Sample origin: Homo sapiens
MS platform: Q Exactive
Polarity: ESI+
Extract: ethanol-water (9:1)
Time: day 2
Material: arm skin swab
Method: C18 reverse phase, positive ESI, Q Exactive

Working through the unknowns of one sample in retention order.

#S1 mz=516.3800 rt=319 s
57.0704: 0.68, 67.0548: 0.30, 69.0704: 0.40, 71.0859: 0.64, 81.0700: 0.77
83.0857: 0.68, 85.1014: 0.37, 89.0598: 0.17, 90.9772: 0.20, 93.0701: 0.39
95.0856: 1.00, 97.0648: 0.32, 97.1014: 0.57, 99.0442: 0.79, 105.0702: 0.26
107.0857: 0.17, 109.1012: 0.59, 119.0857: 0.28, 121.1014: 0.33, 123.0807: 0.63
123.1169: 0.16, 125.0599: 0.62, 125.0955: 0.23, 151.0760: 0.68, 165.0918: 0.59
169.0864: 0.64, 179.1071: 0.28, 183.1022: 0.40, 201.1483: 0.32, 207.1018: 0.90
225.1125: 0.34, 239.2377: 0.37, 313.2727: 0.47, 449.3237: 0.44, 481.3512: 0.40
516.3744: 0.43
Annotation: By mass alone: 123.1169 C9H15+, 119.0857 C9H11+, 109.1012 C8H13+, 107.0857 C8H11+, 105.0702 C8H9+, 97.1014 C7H13+, 95.0856 C7H11+, 93.0701 C7H9+, 89.0598 C4H9O2+, 85.1014 C6H13+, 83.0857 C6H11+, 81.0700 C6H9+, 71.0859 C5H11+, 69.0704 C5H9+, 67.0548 C5H7+, 57.0704 C4H9+. Possible markers: 89.0598 (polyethylene glycol unit). Formula candidates: C30H50N3O4+ (96% of fragment height). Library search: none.

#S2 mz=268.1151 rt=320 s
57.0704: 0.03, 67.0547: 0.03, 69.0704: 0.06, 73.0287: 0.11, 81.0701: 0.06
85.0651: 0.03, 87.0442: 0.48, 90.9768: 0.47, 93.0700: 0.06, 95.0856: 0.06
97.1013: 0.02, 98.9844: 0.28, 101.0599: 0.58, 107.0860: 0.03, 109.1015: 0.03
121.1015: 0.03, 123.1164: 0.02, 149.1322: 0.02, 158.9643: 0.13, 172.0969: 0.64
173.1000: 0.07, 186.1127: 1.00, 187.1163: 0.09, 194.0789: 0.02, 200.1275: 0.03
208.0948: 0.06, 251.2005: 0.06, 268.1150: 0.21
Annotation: Likely formula C11H19NO5 ([M+Na]+, ion C11H19NNaO5+). This ion alone may not settle the call.
Annotated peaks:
69.0704 C5H9+ (C6H10NNaO5 lost)
73.0287 C3H5O2+ (C8H14NNaO3 lost)
81.0701 C6H9+ (C5H10NNaO5 lost)
87.0442 C4H7O2+ (C7H12NNaO3 lost)
93.0700 C7H9+ (C4H10NNaO5 lost)
95.0856 C7H11+ (C4H8NNaO5 lost)
101.0599 C5H9O2+ (C6H10NNaO3 lost)
172.0969 C8H14NO3+ (C3H5NaO2 lost)
186.1127 C9H16NO3+ (C2H3NaO2 lost)
208.0948 C9H15NNaO3+ (C2H4O2 lost)
268.1150 precursor

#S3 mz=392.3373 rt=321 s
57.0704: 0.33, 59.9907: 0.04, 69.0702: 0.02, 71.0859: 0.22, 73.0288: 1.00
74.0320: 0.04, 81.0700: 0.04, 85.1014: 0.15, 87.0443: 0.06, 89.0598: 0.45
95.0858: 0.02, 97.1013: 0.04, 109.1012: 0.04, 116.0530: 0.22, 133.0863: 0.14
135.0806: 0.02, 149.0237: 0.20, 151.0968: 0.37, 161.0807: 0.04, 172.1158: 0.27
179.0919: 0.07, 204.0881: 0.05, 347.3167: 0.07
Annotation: Likely formula C21H42O5 ([M+NH4]+, ion C21H46NO5+).
Possible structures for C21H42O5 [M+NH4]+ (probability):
0.17 CCCCCCCCCCCCCCOCCOCCOCCOC=O (in silico)
0.83 none of these
Annotated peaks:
57.0704 C4H9+
71.0859 C5H11+
73.0288 C3H5O2+
85.1014 C6H13+
87.0443 C4H7O2+
151.0968 C6H15O4+
179.0919 C7H15O5+
347.3167 C20H43O4+ (CH3NO lost)

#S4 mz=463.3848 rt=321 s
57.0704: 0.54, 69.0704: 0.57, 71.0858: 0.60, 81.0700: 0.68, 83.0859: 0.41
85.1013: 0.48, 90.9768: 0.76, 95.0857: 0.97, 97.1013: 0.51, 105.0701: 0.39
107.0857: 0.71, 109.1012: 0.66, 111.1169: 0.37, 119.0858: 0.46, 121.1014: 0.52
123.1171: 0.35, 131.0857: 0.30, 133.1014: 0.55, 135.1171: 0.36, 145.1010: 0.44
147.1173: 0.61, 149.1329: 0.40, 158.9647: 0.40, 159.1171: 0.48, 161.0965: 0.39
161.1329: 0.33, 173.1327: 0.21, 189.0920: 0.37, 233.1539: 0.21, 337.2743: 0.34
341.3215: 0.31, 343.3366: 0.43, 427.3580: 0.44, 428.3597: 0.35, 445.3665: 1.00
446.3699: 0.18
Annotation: By mass alone: 173.1327 C13H17+, 161.1329 C12H17+, 159.1171 C12H15+, 149.1329 C11H17+, 147.1173 C11H15+, 145.1010 C11H13+, 135.1171 C10H15+, 133.1014 C10H13+, 131.0857 C10H11+, 123.1171 C9H15+, 119.0858 C9H11+, 111.1169 C8H15+, 109.1012 C8H13+, 107.0857 C8H11+, 105.0701 C8H9+, 97.1013 C7H13+, 95.0857 C7H11+, 85.1013 C6H13+, 83.0859 C6H11+, 81.0700 C6H9+, 71.0858 C5H11+, 69.0704 C5H9+, 57.0704 C4H9+. Formula: undetermined. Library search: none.

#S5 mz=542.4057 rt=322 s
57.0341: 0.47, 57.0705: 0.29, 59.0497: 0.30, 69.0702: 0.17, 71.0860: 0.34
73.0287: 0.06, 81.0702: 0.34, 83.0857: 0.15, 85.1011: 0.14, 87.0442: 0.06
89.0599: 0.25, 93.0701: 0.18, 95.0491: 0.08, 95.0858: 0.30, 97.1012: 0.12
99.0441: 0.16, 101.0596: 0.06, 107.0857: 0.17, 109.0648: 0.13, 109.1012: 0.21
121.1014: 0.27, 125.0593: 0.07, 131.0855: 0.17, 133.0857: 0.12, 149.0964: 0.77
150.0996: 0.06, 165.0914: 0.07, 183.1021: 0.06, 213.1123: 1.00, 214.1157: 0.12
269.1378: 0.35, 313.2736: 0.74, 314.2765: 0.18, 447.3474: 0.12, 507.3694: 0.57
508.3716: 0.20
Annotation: Best ion formula, uncertain: C30H56NO7+. This scan alone may not settle the call.
Possible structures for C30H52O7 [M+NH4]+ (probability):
0.35 CCCCCCCCCCCCCOCCOCCOCCOCCOCCOC(=O)c1ccccc1
0.65 none of these
Annotated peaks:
57.0341 C3H5O+
57.0705 C4H9+
59.0497 C3H7O+
69.0702 C5H9+
71.0860 C5H11+
73.0287 C3H5O2+
81.0702 C6H9+
83.0857 C6H11+
85.1011 C6H13+
87.0442 C4H7O2+
93.0701 C7H9+
95.0491 C6H7O+
95.0858 C7H11+
97.1012 C7H13+
99.0441 C5H7O2+
101.0596 C5H9O2+
107.0857 C8H11+
109.0648 C7H9O+
109.1012 C8H13+
125.0593 C7H9O2+
131.0855 C10H11+
149.0964 C10H13O+
165.0914 C10H13O2+
183.1021 C10H15O3+
213.1123 C11H17O4+
269.1378 C14H21O5+
313.2736 C19H37O3+
447.3474 C28H47O4+ (C2H9NO3 lost)
507.3694 C30H51O6+ (H2O + NH3 lost)

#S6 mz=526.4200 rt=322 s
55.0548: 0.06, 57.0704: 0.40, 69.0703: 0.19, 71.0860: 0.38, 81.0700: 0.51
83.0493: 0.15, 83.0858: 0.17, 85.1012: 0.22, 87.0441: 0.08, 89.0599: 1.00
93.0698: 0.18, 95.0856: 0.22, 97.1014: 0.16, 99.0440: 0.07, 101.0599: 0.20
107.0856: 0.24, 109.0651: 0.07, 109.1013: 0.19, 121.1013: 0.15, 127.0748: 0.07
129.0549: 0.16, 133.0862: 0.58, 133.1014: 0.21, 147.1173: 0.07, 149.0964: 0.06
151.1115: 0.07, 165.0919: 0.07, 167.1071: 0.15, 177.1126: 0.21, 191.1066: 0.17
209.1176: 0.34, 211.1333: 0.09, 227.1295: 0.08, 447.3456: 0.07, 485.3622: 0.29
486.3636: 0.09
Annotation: By mass alone: 147.1173 C11H15+, 133.1014 C10H13+, 109.1013 C8H13+, 107.0856 C8H11+, 97.1014 C7H13+, 95.0856 C7H11+, 93.0698 C7H9+, 89.0599 C4H9O2+, 87.0441 C4H7O2+, 85.1012 C6H13+, 83.0858 C6H11+, 81.0700 C6H9+, 71.0860 C5H11+, 69.0703 C5H9+, 57.0704 C4H9+, 55.0548 C4H7+. Possible markers: 89.0599 (polyethylene glycol unit). Formula: undetermined. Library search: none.

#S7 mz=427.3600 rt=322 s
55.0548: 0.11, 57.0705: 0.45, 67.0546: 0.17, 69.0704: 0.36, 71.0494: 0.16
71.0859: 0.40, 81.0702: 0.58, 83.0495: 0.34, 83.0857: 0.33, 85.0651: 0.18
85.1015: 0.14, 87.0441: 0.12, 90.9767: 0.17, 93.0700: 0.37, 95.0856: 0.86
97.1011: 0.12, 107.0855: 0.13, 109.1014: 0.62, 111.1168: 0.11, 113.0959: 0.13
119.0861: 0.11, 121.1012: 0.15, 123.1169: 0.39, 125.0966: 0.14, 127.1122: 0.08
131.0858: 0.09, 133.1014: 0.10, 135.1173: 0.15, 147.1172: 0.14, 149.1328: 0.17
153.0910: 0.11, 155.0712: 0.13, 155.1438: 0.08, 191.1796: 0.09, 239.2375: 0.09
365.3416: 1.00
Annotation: Best ion formula, uncertain: C29H47O2+. This scan alone may not settle the call.
Possible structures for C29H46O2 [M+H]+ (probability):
0.21 Stigmast-4-ene-3,6-dione, CCC(CCC(C)C1CCC2C3CC(=O)C4=CC(=O)CCC4(C)C3CCC12C)C(C)C
0.79 none of these
Annotated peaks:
55.0548 C4H7+
57.0705 C4H9+
67.0546 C5H7+
69.0704 C5H9+
71.0494 C4H7O+
71.0859 C5H11+
81.0702 C6H9+
83.0495 C5H7O+
83.0857 C6H11+
85.0651 C5H9O+
85.1015 C6H13+
87.0441 C4H7O2+
93.0700 C7H9+
95.0856 C7H11+
97.1011 C7H13+
107.0855 C8H11+
109.1014 C8H13+
111.1168 C8H15+
113.0959 C7H13O+
119.0861 C9H11+
123.1169 C9H15+
127.1122 C8H15O+
131.0858 C10H11+
133.1014 C10H13+
135.1173 C10H15+
147.1172 C11H15+
149.1328 C11H17+
153.0910 C9H13O2+
155.1438 C10H19O+
191.1796 C14H23+
239.2375 C16H31O+ (C13H16O lost)

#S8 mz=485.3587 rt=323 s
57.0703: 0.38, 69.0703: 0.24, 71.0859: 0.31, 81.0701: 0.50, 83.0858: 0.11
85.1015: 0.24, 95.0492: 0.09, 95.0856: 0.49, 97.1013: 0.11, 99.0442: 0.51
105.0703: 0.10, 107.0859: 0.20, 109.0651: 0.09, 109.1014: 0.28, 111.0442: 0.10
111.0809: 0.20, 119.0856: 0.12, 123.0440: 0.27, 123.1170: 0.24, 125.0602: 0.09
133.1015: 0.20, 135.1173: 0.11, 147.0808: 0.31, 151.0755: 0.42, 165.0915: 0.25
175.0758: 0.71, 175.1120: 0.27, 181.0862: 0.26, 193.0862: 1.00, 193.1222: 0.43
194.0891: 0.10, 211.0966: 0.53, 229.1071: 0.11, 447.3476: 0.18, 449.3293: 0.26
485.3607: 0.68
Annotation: By mass alone: 135.1173 C10H15+, 133.1015 C10H13+, 125.0602 C7H9O2+, 123.1170 C9H15+, 119.0856 C9H11+, 111.0809 C7H11O+, 109.1014 C8H13+, 107.0859 C8H11+, 105.0703 C8H9+, 97.1013 C7H13+, 95.0856 C7H11+, 85.1015 C6H13+, 83.0858 C6H11+, 81.0701 C6H9+, 71.0859 C5H11+, 69.0703 C5H9+, 57.0703 C4H9+. Formula candidates: C26H49N2O6+ (96% of fragment height). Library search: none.

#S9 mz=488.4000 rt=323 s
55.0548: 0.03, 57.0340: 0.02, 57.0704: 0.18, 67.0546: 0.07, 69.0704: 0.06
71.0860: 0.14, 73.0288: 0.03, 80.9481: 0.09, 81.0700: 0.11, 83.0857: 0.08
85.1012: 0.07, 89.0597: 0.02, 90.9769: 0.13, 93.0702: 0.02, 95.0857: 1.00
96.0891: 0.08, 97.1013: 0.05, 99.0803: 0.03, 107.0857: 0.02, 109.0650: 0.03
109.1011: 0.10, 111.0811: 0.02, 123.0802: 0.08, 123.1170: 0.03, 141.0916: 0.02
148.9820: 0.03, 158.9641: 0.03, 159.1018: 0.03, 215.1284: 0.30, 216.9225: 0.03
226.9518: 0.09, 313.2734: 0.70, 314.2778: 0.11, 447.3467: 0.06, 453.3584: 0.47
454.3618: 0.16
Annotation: By mass alone: 109.1011 C8H13+, 97.1013 C7H13+, 95.0857 C7H11+, 85.1012 C6H13+, 83.0857 C6H11+, 81.0700 C6H9+, 71.0860 C5H11+, 69.0704 C5H9+, 67.0546 C5H7+, 57.0704 C4H9+. Formula: undetermined. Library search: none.

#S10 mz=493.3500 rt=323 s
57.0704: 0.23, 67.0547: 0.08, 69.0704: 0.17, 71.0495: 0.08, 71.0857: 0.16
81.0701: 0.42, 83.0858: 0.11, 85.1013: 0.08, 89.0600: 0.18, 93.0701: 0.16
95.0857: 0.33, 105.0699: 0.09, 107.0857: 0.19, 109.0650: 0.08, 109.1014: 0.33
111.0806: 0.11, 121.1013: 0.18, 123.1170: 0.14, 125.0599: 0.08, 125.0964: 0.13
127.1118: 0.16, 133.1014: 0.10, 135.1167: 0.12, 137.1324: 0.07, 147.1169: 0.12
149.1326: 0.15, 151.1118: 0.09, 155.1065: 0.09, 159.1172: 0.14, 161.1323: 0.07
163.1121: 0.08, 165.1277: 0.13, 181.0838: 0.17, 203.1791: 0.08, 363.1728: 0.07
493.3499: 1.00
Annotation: Best ion formula, uncertain: C27H50NaO6+.
Annotated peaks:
57.0704 C4H9+
67.0547 C5H7+
69.0704 C5H9+
71.0495 C4H7O+
71.0857 C5H11+
81.0701 C6H9+
83.0858 C6H11+
85.1013 C6H13+
93.0701 C7H9+
95.0857 C7H11+
105.0699 C8H9+
107.0857 C8H11+
109.0650 C7H9O+
109.1014 C8H13+
111.0806 C7H11O+
123.1170 C9H15+
125.0599 C7H9O2+
127.1118 C8H15O+
133.1014 C10H13+
135.1167 C10H15+
137.1324 C10H17+
147.1169 C11H15+
149.1326 C11H17+
151.1118 C10H15O+
155.1065 C9H15O2+
159.1172 C12H15+
161.1323 C12H17+
163.1121 C11H15O+
165.1277 C11H17O+
181.0838 C8H14NaO3+
203.1791 C15H23+
493.3499 precursor

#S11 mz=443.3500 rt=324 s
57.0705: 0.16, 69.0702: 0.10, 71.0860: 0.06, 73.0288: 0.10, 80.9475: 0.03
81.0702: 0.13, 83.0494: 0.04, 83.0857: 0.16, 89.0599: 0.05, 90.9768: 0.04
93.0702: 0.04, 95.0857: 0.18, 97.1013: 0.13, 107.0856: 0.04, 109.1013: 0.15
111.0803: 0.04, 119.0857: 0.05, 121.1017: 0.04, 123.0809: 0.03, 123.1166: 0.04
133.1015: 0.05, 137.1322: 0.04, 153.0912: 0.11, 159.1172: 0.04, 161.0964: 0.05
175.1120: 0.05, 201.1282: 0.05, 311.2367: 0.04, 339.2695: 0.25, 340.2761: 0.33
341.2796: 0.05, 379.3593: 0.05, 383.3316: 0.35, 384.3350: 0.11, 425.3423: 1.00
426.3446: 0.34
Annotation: Best ion formula, uncertain: C29H47O3+. The call may need more than this one scan.
Annotated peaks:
57.0705 C4H9+
69.0702 C5H9+
71.0860 C5H11+
73.0288 C3H5O2+
81.0702 C6H9+
83.0494 C5H7O+
83.0857 C6H11+
93.0702 C7H9+
95.0857 C7H11+
97.1013 C7H13+
109.1013 C8H13+
111.0803 C7H11O+
119.0857 C9H11+
123.1166 C9H15+
133.1015 C10H13+
137.1322 C10H17+
153.0912 C9H13O2+
161.0964 C11H13O+
175.1120 C12H15O+
201.1282 C14H17O+
339.2695 C24H35O+ (C5H12O2 lost)
340.2761 C24H36O+•
383.3316 C27H43O+ (C2H4O2 lost)
425.3423 C29H45O2+ (H2O lost)

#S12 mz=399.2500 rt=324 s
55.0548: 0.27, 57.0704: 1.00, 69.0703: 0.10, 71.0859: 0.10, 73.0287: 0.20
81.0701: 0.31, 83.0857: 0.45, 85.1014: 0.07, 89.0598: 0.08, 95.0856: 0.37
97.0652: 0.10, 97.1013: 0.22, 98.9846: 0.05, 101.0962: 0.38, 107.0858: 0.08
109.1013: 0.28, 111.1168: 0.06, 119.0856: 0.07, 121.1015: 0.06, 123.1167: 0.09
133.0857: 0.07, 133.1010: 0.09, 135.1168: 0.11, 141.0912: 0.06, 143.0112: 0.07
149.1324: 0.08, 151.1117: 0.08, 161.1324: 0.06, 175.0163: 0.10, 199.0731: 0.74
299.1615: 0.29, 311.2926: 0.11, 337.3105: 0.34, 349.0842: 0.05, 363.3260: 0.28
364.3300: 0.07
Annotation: Likely Tri(butoxyethyl)phosphate, CCCCOCCOP(=O)(OCCOCCCC)OCCOCCCC or a close isomer (C18H39O7P, [M+H]+).
Possible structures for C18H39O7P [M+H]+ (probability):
0.44 Tri(butoxyethyl)phosphate, CCCCOCCOP(=O)(OCCOCCCC)OCCOCCCC
0.03 tris[2-(2-methylpropoxy)ethyl] phosphate, CC(C)COCCOP(=O)(OCCOCC(C)C)OCCOCC(C)C
0.03 tris(2-butan-2-yloxyethyl) phosphate, CCC(C)OCCOP(=O)(OCCOC(C)CC)OCCOC(C)CC
0.50 none of these
Annotated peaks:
55.0548 C4H7+
57.0704 C4H9+
69.0703 C5H9+
71.0859 C5H11+
73.0287 C3H5O2+
81.0701 C6H9+
83.0857 C6H11+
85.1014 C6H13+
89.0598 C4H9O2+
95.0856 C7H11+
97.0652 C6H9O+
97.1013 C7H13+
98.9846 H4O4P+
101.0962 C6H13O+
107.0858 C8H11+
109.1013 C8H13+
111.1168 C8H15+
119.0856 C9H11+
123.1167 C9H15+
133.0857 C6H13O3+
133.1010 C10H13+
135.1168 C10H15+
141.0912 C8H13O2+
143.0112 C2H8O5P+
149.1324 C11H17+
151.1117 C10H15O+
161.1324 C12H17+
175.0163 C6H8O4P+
199.0731 C6H16O5P+
299.1615 C12H28O6P+ (C6H12O lost)

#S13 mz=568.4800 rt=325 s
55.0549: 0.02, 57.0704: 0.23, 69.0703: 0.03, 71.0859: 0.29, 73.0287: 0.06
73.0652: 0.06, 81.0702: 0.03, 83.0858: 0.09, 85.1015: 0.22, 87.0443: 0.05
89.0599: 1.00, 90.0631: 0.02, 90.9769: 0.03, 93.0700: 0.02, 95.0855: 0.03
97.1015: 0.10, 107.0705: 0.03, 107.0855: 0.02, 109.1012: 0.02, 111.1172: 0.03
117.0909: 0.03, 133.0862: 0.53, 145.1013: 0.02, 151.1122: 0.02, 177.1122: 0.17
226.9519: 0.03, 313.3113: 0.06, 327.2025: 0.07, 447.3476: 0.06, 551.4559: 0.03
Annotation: Tentatively CCCCCCCCCCCCCCCCOCCOCCOCCOCCOCCOCCOCCO or a related isomer (C30H62O8, [M+NH4]+).
Possible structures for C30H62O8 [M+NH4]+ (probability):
0.64 CCCCCCCCCCCCCCCCOCCOCCOCCOCCOCCOCCOCCO
0.36 none of these
Annotated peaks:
57.0704 C4H9+
71.0859 C5H11+
73.0287 C3H5O2+
73.0652 C4H9O+
83.0858 C6H11+
85.1015 C6H13+
87.0443 C4H7O2+
97.1015 C7H13+
327.2025 C14H31O8+

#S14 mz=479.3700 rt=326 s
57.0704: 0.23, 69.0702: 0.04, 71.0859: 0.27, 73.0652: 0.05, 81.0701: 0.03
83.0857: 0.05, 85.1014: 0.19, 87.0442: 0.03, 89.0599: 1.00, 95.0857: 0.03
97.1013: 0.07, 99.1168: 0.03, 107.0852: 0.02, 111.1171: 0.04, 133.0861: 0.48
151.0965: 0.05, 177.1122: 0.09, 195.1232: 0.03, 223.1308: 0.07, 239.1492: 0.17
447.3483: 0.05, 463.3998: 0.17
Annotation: Best ion formula, uncertain: C27H52NaO5+.
Annotated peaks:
57.0704 C4H9+
71.0859 C5H11+
73.0652 C4H9O+
83.0857 C6H11+
85.1014 C6H13+
97.1013 C7H13+
151.0965 C6H15O4+
223.1308 C11H20NaO3+

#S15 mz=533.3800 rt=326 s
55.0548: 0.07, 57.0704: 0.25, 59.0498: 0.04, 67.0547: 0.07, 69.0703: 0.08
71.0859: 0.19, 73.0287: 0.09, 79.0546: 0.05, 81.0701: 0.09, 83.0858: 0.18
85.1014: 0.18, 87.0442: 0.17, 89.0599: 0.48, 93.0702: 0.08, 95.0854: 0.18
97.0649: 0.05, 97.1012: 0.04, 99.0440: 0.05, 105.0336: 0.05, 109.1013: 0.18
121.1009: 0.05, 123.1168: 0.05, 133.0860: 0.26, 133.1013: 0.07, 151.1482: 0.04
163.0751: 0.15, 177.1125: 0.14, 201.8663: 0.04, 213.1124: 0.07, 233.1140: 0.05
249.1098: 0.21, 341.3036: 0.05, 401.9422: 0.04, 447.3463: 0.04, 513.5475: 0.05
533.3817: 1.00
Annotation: Likely formula C30H54O6 ([M+Na]+, ion C30H54NaO6+). This scan alone may not settle the call.
Annotated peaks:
55.0548 C4H7+
57.0704 C4H9+
59.0498 C3H7O+
67.0547 C5H7+
69.0703 C5H9+
71.0859 C5H11+
73.0287 C3H5O2+
79.0546 C6H7+
81.0701 C6H9+
83.0858 C6H11+
85.1014 C6H13+
87.0442 C4H7O2+
93.0702 C7H9+
95.0854 C7H11+
97.0649 C6H9O+
97.1012 C7H13+
99.0440 C5H7O2+
105.0336 C7H5O+
109.1013 C8H13+
123.1168 C9H15+
133.1013 C10H13+
151.1482 C11H19+
163.0751 C10H11O2+
213.1124 C11H17O4+
233.1140 C12H18NaO3+
249.1098 C12H18NaO4+
341.3036 C21H41O3+ (C9H13NaO3 lost)
533.3817 precursor

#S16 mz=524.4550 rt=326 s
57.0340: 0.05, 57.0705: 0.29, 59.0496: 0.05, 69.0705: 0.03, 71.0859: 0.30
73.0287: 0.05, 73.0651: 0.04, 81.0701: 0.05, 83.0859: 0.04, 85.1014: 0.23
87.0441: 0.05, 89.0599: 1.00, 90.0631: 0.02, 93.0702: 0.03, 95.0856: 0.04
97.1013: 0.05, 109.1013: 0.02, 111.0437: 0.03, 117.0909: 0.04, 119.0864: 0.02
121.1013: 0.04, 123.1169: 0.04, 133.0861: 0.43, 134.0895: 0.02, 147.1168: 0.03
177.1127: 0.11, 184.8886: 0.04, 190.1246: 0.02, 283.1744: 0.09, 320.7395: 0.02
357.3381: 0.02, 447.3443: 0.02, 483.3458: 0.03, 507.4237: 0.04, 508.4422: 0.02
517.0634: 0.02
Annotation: Tentatively CCCCCCCCCCCCCCCCOCCOCCOCCOCCOCCOCCO or a related isomer (C28H58O7, [M+NH4]+).
Possible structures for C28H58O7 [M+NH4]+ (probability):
0.64 CCCCCCCCCCCCCCCCOCCOCCOCCOCCOCCOCCO
0.36 none of these
Annotated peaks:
57.0340 C3H5O+
57.0705 C4H9+
59.0496 C3H7O+
71.0859 C5H11+
73.0287 C3H5O2+
81.0701 C6H9+
85.1014 C6H13+
87.0441 C4H7O2+
95.0856 C7H11+
97.1013 C7H13+
283.1744 C12H27O7+
507.4237 C28H59O7+ (NH3 lost)
